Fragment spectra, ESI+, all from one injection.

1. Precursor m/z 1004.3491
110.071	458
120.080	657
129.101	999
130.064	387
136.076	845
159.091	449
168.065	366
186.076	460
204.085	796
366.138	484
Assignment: Small ions: 159.091 C10H11N2+, 120.080 C8H10N+. Often a marker: 159.091 (tryptophan immonium), 120.080 (phenylalanine immonium); isomers are possible. Elutes at 460 s.

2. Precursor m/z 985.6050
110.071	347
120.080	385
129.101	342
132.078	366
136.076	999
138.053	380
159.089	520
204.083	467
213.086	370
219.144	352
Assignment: Small ions: 120.080 C8H10N+. Often a marker: 120.080 (phenylalanine immonium); isomers are possible. Elutes at 460 s.

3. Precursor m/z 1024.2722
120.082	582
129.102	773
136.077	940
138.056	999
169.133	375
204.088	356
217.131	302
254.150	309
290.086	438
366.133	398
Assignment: Small ions: 120.082 C8H10N+. Often a marker: 120.082 (phenylalanine immonium); isomers are possible. Elutes at 463 s.

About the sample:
Species: Mus musculus
Mass spectrometer: maXis
Preparation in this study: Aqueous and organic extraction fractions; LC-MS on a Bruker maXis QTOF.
Run details: extract: aqueous
Title: Mouse dataset
